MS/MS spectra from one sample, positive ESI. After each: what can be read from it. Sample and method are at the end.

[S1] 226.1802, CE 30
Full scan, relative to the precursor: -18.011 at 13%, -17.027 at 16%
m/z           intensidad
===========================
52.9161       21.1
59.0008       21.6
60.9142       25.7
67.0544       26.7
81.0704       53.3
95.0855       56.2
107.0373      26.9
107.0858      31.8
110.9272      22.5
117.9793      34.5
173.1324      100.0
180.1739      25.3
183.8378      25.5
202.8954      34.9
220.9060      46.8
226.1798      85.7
Tentative composition C13H24NO2+. Estimated probability 0.80. Elutes at 24.0 min.
Peak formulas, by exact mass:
67.0544 C5H7+
81.0704 C6H9+
95.0855 C7H11+
107.0858 C8H11+
173.1324 C13H17+ loss of 2 H2O + NH3
180.1739 C12H22N+ loss of CH2O2
226.1798 C13H24NO2+ (precursor)

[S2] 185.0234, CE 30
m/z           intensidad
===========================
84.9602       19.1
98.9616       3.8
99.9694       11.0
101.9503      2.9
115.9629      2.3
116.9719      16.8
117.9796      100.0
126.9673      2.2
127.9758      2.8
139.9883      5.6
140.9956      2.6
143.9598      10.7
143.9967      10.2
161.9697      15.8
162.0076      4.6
Likely inorganic or metal-containing ion. Estimated probability 0.80. The spectrum may be mixed. Elutes at 24.1 min.

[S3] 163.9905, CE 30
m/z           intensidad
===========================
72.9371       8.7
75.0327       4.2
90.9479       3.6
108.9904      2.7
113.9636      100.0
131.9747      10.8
Likely inorganic or metal-containing ion. Estimated probability 0.80. Elutes at 24.0 min.

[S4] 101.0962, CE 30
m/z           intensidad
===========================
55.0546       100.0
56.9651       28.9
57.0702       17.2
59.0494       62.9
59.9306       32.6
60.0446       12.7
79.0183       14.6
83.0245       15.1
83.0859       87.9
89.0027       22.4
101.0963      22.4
Ion C6H13O+, likely [M+H]+ of C6H12O; structure open. Estimated probability 0.90. The spectrum may be mixed. Elutes at 24.0 min.
Structure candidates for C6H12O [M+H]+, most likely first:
Methyl isobutyl ketone, CC(=O)CC(C)C (0.34)
3-Hexen-1-ol, CCC=CCCO (0.03)
Ethyl isopropyl ketone, CCC(=O)C(C)C (0.03)
not listed (0.60)
Peak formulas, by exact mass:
55.0546 C4H7+ loss of C2H6O
57.0702 C4H9+ loss of C2H4O
59.0494 C3H7O+ loss of C3H6
83.0859 C6H11+ loss of H2O
101.0963 C6H13O+ (precursor)

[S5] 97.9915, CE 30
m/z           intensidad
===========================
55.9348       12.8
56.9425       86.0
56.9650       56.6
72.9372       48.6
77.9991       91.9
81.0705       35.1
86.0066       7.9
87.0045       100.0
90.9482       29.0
Likely magnesium adduct ion: MgC2H4NS+. This scan alone may not settle the call. Estimated probability 0.89. The spectrum may be mixed. Elutes at 24.1 min.

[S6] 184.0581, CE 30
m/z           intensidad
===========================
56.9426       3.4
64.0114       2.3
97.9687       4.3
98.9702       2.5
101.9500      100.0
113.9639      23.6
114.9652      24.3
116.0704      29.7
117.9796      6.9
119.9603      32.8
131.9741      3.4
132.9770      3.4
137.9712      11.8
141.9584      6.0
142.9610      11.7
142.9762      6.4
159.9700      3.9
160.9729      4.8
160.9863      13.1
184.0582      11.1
Likely inorganic or metal-containing ion. Estimated probability 0.80. The spectrum may be mixed. Elutes at 24.0 min.

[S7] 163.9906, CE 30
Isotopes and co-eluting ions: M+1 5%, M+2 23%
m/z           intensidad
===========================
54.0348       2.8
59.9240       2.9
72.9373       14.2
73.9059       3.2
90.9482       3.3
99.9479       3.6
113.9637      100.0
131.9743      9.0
Likely inorganic or metal-containing ion. Estimated probability 0.80. Elutes at 24.1 min.

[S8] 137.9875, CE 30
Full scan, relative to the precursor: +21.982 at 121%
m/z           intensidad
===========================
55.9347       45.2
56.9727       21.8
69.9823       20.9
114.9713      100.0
Likely inorganic or metal-containing ion. Estimated probability 0.65. Elutes at 24.0 min.

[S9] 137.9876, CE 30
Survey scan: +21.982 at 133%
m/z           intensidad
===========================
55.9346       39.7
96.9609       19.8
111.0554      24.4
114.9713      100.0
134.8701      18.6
Likely inorganic or metal-containing ion. Estimated probability 0.80. Elutes at 24.1 min.

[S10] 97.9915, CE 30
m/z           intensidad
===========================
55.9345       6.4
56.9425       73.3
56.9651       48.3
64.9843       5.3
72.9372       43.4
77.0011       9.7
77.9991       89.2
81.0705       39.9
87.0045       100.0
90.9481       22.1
Likely inorganic or metal-containing ion. Estimated probability 0.80. The spectrum may be mixed. Elutes at 24.0 min.

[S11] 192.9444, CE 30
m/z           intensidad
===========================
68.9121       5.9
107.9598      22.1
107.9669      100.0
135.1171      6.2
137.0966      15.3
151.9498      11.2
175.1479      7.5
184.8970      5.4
Likely inorganic or metal-containing ion. This scan alone may not settle the call. Estimated probability 0.78. Elutes at 24.0 min.

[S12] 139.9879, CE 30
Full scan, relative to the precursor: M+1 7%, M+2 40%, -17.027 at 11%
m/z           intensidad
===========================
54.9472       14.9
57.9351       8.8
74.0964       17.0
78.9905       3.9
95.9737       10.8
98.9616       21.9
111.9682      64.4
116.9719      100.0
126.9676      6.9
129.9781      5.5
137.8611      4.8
Likely inorganic or metal-containing ion. Estimated probability 0.80. Elutes at 24.0 min.

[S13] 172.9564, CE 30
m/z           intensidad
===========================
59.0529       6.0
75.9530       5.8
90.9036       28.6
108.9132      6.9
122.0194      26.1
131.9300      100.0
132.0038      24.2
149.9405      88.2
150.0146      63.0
Likely inorganic or metal-containing ion. Estimated probability 0.80. The spectrum may be mixed. Elutes at 24.0 min.

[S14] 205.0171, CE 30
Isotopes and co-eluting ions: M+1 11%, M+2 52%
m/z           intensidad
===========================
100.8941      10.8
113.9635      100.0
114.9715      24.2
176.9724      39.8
Likely inorganic or metal-containing ion. This scan alone may not settle the call. Estimated probability 0.78. Elutes at 24.0 min.

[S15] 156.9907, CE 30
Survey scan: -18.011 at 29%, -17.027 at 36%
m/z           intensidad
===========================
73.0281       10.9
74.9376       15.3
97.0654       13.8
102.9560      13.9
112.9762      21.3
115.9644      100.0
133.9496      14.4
Likely inorganic or metal-containing ion. Estimated probability 0.80. Elutes at 24.0 min.

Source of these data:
MS platform: Thermo Q Exactive Orbitrap
Study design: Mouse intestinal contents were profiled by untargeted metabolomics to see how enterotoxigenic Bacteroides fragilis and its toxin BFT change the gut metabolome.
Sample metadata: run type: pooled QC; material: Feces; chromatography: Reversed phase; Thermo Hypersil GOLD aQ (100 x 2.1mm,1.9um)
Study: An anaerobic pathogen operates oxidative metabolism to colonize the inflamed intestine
